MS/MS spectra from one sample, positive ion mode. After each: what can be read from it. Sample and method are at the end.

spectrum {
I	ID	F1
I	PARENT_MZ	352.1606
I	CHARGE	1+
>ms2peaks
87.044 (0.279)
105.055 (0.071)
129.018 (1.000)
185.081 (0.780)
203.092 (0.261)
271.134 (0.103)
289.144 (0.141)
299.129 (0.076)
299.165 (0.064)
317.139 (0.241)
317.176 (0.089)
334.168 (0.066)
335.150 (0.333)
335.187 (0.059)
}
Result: C14H26NO9+; most likely C14H22O9 as [M+NH4]+. No structure assigned. Retention 5.8 min.

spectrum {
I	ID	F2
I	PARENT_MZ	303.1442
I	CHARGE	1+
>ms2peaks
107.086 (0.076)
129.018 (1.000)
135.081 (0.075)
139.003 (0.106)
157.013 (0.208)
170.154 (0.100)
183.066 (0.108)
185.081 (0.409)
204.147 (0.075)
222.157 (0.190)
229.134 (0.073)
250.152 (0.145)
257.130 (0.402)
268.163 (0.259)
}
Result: C14H23O7+; most likely C14H22O7 as [M+H]+. No structure assigned. Likely class: Carboxylic acids and derivatives. Retention 5.8 min.

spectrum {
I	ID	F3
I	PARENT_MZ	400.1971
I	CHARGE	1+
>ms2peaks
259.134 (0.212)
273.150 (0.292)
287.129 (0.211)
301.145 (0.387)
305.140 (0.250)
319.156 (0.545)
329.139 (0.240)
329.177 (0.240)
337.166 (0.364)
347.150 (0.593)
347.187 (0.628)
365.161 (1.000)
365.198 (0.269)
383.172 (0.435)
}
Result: C19H30NO8+; most likely C19H26O8 as [M+NH4]+. No structure assigned. Retention 5.8 min.

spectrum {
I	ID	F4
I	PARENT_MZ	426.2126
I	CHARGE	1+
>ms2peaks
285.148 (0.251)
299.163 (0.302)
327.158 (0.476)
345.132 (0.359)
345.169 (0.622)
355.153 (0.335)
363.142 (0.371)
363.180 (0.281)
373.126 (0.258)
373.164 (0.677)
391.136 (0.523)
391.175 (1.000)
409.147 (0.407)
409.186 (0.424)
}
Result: C21H32NO8+; most likely C21H28O8 as [M+NH4]+. No structure assigned. Retention 5.8 min.

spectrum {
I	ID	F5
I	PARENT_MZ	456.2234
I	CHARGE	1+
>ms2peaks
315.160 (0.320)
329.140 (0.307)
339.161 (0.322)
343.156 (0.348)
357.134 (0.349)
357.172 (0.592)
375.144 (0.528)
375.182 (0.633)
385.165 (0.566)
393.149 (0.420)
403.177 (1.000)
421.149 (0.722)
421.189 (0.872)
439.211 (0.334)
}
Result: C22H34NO9+; most likely C22H30O9 as [M+NH4]+. No structure assigned. Retention 5.9 min.

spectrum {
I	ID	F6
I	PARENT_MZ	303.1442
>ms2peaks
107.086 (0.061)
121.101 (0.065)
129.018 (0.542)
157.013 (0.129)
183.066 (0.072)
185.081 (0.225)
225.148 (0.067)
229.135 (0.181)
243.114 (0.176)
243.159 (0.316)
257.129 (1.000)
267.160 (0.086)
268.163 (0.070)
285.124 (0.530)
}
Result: C14H23O7+; most likely C14H22O7 as [M+H]+. No structure assigned. Much of the strong signal is not assigned to this ion. Retention 5.9 min.

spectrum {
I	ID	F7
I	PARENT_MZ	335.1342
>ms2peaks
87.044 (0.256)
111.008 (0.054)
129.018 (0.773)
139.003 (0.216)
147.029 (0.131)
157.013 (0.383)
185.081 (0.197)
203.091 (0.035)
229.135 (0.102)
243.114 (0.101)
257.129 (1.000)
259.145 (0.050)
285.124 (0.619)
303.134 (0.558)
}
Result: C14H23O9+; most likely C14H22O9 as [M+H]+. No structure assigned. Much of the strong signal is not assigned to this ion. Retention 6.0 min.

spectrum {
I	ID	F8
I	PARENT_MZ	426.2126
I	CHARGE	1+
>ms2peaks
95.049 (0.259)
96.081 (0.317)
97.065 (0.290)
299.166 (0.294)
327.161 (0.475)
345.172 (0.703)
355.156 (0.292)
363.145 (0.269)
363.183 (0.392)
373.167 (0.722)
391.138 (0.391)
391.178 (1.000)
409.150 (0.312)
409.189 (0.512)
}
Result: The ion is C21H32NO8+. A better scan would help confirm this. Retention 6.0 min.

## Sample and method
Source given for the study: environmental samples
Acquired on: Q Exactive
Study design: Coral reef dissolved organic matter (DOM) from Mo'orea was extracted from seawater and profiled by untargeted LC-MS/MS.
Setting: coral reef, Mo'orea
Method: Q Exactive LC-MS/MS, PPL extract
Material: seawater DOM (PPL extract)
Project: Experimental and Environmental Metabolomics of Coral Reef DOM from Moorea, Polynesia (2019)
